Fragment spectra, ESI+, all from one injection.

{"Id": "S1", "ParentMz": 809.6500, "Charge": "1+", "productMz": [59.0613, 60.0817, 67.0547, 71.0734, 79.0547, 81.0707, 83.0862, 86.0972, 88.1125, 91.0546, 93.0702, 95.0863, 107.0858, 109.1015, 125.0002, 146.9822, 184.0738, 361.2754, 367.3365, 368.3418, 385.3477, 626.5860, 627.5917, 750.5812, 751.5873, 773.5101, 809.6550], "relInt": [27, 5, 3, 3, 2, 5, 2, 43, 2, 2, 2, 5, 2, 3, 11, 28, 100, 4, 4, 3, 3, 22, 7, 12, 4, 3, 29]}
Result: Tentative composition C45H91N2NaO6P+. RT = 14.4 min.
Annotated peaks: 59.0613 = C2H7N2+ | 60.0817 = C3H10N+ | 81.0707 = C6H9+ | 86.0972 = C5H12N+ | 95.0863 = C7H11+ | 750.5812 = C42H82NNaO6P+ | 809.6550 = C45H91N2NaO6P+ (precursor)

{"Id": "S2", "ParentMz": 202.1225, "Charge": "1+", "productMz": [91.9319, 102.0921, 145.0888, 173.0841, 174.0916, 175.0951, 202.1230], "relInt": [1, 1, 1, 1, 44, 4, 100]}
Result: Tentatively 6-ethoxy-2,4-dimethylquinoline, CCOc1ccc2nc(C)cc(C)c2c1 (C13H15NO, [M+H]+). RT = 14.4 min.
Candidates for C13H15NO [M+H]+, with the chance of each: 0.66 6-ethoxy-2,4-dimethylquinoline, CCOc1ccc2nc(C)cc(C)c2c1 | 0.34 other
Annotated peaks: 174.0916 = C11H12NO+ | 202.1230 = C13H16NO+ (precursor)

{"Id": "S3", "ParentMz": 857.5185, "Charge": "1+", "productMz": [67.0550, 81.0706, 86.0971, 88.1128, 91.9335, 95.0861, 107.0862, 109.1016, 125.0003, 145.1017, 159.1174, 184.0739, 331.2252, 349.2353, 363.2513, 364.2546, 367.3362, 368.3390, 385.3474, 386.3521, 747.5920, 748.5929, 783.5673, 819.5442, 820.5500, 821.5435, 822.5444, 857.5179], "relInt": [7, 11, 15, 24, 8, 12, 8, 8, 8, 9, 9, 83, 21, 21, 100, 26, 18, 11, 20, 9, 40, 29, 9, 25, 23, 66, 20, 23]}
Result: Neutral losses: HCl to 821.5435. Fragments with one fitting formula: 107.0862 C8H11+, 95.0861 C7H11+, 88.1128 C5H14N+, 86.0971 C5H12N+, 81.0706 C6H9+, 67.0550 C5H7+. RT = 14.4 min

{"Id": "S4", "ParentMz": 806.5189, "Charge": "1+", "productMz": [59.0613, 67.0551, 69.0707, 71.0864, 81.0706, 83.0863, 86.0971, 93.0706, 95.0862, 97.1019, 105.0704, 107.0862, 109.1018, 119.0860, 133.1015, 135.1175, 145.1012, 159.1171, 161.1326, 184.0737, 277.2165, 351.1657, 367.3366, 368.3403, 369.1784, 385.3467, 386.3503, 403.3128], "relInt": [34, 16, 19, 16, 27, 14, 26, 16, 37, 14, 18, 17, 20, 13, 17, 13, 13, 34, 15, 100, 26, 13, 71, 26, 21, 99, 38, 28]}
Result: Fragments with one fitting formula: 109.1018 C8H13+, 107.0862 C8H11+, 105.0704 C8H9+, 97.1019 C7H13+, 95.0862 C7H11+, 93.0706 C7H9+, 86.0971 C5H12N+, 83.0863 C6H11+, 81.0706 C6H9+, 71.0864 C5H11+, 69.0707 C5H9+, 67.0551 C5H7+, 59.0613 C2H7N2+. RT = 14.4 min

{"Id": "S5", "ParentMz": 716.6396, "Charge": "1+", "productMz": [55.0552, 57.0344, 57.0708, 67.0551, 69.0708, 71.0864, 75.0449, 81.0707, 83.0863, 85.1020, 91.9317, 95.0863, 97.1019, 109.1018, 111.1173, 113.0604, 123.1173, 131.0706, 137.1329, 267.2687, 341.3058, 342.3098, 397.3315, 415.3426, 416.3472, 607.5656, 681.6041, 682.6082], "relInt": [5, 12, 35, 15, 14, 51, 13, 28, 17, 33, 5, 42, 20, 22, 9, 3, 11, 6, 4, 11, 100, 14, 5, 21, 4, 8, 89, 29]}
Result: Tentatively CCCCCCCCCCCCCCCCCC(=O)OCC(O)COCC(CO)OC(=O)CCCCCCCCCCCCCCCCC or a related isomer (C42H82O7, [M+NH4]+). Class: Glycerolipids. RT = 14.5 min.
Candidates for C42H82O7 [M+NH4]+, with the chance of each: 0.09 CCCCCCCCCCCCCCCCCC(=O)OCC(O)COCC(O)COC(=O)CCCCCCCCCCCCCCCCC | 0.07 CCCCCCCCCCCCCCCCCC(=O)OCC(COCC(O)CO)OC(=O)CCCCCCCCCCCCCCCCC | 0.05 CCCCCCCCCCCCCCCCCC(=O)OCC(O)COCC(CO)OC(=O)CCCCCCCCCCCCCCCCC | 0.03 CCCCCCCCCCCCCCCCCC(=O)OC(CO)COCC(CO)OC(=O)CCCCCCCCCCCCCCCCC | 0.76 other
Annotated peaks: 55.0552 = C4H7+ | 57.0344 = C3H5O+ | 57.0708 = C4H9+ | 67.0551 = C5H7+ | 69.0708 = C5H9+ | 71.0864 = C5H11+ | 75.0449 = C3H7O2+ | 81.0707 = C6H9+ | 83.0863 = C6H11+ | 85.1020 = C6H13+ | 95.0863 = C7H11+ | 97.1019 = C7H13+ | 109.1018 = C8H13+ | 111.1173 = C8H15+ | 123.1173 = C9H15+ | 131.0706 = C6H11O3+ | 267.2687 = C18H35O+ | 341.3058 = C21H41O3+ | 415.3426 = C24H47O5+ | 607.5656 = C39H75O4+ | 681.6041 = C42H81O6+

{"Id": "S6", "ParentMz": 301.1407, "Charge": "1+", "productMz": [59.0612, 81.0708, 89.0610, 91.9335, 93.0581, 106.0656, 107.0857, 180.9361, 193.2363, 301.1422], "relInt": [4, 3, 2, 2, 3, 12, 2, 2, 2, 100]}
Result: Fragments with one fitting formula: 89.0610 C4H9O2+, 81.0708 C6H9+, 59.0612 C2H7N2+. Commonly read as 89.0610 (polyethylene glycol unit), though other structures fit. Tentative formulas, best first: C13H21N2O6+ (73% of fragment height). RT = 14.5 min

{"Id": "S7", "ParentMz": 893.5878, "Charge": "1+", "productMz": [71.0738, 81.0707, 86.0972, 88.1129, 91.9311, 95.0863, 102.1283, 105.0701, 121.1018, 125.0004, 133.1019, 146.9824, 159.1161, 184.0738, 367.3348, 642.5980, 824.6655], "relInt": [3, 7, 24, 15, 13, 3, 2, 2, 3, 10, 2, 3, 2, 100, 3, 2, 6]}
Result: Fragments with one fitting formula: 88.1129 C5H14N+, 86.0972 C5H12N+, 81.0707 C6H9+. RT = 14.5 min

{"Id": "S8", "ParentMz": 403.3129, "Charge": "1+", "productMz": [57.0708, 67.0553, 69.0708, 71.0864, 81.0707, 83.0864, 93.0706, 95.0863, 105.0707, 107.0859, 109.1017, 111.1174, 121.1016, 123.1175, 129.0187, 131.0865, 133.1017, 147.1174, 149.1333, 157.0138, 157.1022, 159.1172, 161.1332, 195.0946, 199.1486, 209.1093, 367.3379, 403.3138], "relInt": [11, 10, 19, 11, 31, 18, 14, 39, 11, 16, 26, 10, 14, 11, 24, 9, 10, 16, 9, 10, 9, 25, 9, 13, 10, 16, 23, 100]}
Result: Tentative composition C26H44OP+. May be an in-source fragment. RT = 14.6 min

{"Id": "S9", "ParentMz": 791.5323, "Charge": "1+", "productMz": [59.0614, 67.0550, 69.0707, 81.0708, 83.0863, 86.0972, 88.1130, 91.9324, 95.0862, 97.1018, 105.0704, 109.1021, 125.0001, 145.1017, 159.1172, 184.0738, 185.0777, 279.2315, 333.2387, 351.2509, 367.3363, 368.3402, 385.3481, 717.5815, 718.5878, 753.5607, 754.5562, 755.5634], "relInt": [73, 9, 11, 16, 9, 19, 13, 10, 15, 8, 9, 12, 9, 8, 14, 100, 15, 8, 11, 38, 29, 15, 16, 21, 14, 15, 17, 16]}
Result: Tentative composition C41H77NO11P+. What was isolated is the M+1 isotope of that ion. RT = 14.7 min

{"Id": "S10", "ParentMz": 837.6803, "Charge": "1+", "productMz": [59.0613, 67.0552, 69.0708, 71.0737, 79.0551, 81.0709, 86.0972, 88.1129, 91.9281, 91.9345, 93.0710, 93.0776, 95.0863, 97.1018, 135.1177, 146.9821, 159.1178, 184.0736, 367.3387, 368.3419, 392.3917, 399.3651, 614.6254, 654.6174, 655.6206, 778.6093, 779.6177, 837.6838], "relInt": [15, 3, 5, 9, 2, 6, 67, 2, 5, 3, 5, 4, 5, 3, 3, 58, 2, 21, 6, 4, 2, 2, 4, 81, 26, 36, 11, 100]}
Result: C47H95N2NaO6P+; most likely C47H95N2O6P as [M+Na]+. No structure assigned. Class: Sphingolipids. RT = 14.7 min.
Annotated peaks: 59.0613 = C2H7N2+ | 69.0708 = C5H9+ | 81.0709 = C6H9+ | 86.0972 = C5H12N+ | 93.0710 = C7H9+ | 95.0863 = C7H11+ | 778.6093 = C44H86NNaO6P+ | 837.6838 = C47H95N2NaO6P+ (precursor)

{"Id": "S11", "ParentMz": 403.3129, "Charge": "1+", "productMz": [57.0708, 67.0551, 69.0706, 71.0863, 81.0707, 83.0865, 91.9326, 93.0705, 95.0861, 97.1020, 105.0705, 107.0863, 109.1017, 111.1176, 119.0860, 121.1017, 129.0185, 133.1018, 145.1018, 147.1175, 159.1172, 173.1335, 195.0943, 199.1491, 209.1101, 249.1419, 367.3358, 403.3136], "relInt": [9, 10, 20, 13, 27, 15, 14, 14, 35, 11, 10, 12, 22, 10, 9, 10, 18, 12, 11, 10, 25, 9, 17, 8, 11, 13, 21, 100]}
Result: Neutral losses: HCl to 367.3358. Fragments with one fitting formula: 111.1176 C8H15+, 107.0863 C8H11+, 105.0705 C8H9+, 97.1020 C7H13+, 95.0861 C7H11+, 93.0705 C7H9+, 83.0865 C6H11+, 81.0707 C6H9+, 71.0863 C5H11+, 69.0706 C5H9+, 67.0551 C5H7+, 57.0708 C4H9+. RT = 14.7 min

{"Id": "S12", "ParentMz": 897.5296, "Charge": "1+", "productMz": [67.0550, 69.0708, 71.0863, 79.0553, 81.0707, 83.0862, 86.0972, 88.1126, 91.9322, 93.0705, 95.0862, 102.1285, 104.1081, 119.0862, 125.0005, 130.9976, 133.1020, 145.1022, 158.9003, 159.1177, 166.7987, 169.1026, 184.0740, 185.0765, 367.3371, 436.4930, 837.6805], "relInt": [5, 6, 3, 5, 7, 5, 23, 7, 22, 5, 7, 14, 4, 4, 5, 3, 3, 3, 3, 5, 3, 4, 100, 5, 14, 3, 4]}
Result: Fragments with one fitting formula: 102.1285 C6H16N+, 95.0862 C7H11+, 93.0705 C7H9+, 88.1126 C5H14N+, 86.0972 C5H12N+, 81.0707 C6H9+, 69.0708 C5H9+, 67.0550 C5H7+. RT = 14.7 min

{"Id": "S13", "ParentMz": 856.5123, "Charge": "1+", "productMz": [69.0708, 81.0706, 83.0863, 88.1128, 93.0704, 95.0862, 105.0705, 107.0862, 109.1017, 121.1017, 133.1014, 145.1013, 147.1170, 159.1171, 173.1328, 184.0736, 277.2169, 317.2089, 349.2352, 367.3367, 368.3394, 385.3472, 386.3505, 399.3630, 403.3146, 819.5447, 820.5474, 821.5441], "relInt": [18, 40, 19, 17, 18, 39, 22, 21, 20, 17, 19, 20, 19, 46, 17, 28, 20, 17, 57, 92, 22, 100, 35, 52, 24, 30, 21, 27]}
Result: Fragments with one fitting formula: 107.0862 C8H11+, 105.0705 C8H9+, 95.0862 C7H11+, 93.0704 C7H9+, 88.1128 C5H14N+, 83.0863 C6H11+, 81.0706 C6H9+, 69.0708 C5H9+. RT = 14.7 min

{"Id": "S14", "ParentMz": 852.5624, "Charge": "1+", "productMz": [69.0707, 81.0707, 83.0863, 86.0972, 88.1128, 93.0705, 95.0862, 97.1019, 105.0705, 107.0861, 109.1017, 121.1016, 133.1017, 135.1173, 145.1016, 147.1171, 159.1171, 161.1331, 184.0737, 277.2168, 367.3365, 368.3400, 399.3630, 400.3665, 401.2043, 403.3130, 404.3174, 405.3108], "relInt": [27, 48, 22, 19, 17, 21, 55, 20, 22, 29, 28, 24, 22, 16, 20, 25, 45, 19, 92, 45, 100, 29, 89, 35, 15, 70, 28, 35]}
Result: Fragments with one fitting formula: 107.0861 C8H11+, 105.0705 C8H9+, 97.1019 C7H13+, 95.0862 C7H11+, 93.0705 C7H9+, 88.1128 C5H14N+, 86.0972 C5H12N+, 83.0863 C6H11+, 81.0707 C6H9+, 69.0707 C5H9+. RT = 14.8 min

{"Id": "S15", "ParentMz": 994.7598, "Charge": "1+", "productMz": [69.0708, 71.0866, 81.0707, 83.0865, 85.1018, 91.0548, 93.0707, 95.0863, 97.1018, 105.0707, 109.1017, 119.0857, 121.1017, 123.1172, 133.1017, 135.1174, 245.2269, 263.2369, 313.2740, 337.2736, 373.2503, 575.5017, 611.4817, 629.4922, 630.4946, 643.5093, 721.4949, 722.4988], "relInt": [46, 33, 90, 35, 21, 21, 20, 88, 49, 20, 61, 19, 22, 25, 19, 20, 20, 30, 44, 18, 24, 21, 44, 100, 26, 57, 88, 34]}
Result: Fragments with one fitting formula: 105.0707 C8H9+, 97.1018 C7H13+, 95.0863 C7H11+, 93.0707 C7H9+, 91.0548 C7H7+, 85.1018 C6H13+, 83.0865 C6H11+, 81.0707 C6H9+, 71.0866 C5H11+, 69.0708 C5H9+. Commonly read as 91.0548 (benzyl or tropylium), though other structures fit. RT = 14.8 min

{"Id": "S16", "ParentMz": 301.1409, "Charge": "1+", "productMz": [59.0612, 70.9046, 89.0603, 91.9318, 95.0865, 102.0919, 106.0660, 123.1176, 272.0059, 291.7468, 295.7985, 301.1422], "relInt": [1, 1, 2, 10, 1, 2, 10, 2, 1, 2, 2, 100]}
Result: Fragments with one fitting formula: 123.1176 C9H15+, 106.0660 C7H8N+, 95.0865 C7H11+, 89.0603 C4H9O2+, 59.0612 C2H7N2+. RT = 14.9 min

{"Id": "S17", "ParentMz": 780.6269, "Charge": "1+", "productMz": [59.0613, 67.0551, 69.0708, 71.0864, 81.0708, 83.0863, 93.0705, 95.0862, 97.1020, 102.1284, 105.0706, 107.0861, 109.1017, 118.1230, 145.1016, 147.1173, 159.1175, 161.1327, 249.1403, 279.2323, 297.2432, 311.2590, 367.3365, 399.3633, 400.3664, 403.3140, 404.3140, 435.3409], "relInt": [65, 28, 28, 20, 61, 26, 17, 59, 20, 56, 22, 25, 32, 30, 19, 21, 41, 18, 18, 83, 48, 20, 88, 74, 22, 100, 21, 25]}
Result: Fragments with one fitting formula: 118.1230 C6H16NO+, 105.0706 C8H9+, 102.1284 C6H16N+, 97.1020 C7H13+, 95.0862 C7H11+, 93.0705 C7H9+, 83.0863 C6H11+, 81.0708 C6H9+, 71.0864 C5H11+, 69.0708 C5H9+, 67.0551 C5H7+, 59.0613 C2H7N2+. RT = 14.9 min

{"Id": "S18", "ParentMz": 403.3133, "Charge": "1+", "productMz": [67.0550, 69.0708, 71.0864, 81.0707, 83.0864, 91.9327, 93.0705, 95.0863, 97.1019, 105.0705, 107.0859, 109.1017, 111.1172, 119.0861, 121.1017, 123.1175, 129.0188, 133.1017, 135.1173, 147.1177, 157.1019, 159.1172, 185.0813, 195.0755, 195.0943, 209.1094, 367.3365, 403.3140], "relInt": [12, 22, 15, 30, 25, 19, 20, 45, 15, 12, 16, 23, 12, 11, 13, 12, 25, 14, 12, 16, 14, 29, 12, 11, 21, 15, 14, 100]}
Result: Tentative composition C26H44OP+. May be an in-source fragment. RT = 14.9 min

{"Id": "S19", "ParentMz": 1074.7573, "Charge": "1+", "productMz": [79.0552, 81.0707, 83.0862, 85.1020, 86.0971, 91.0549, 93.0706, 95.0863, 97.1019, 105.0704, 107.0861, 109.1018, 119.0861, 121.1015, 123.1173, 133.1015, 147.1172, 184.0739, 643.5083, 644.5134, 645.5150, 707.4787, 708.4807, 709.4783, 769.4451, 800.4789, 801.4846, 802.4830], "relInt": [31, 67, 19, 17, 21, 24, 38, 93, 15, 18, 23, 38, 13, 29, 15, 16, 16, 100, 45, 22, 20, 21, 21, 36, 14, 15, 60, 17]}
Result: Fragments with one fitting formula: 109.1018 C8H13+, 107.0861 C8H11+, 105.0704 C8H9+, 97.1019 C7H13+, 95.0863 C7H11+, 93.0706 C7H9+, 91.0549 C7H7+, 86.0971 C5H12N+, 85.1020 C6H13+, 83.0862 C6H11+, 81.0707 C6H9+, 79.0552 C6H7+. Commonly read as 91.0549 (benzyl or tropylium), though other structures fit. RT = 14.9 min

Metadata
Species: Homo sapiens
Acquired on: Q-Exactive
Preparation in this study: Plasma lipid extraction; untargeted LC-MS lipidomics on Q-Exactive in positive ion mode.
Method: positive mode LC-MS, Q-Exactive
Clinical group: normal control
Material: plasma
Study: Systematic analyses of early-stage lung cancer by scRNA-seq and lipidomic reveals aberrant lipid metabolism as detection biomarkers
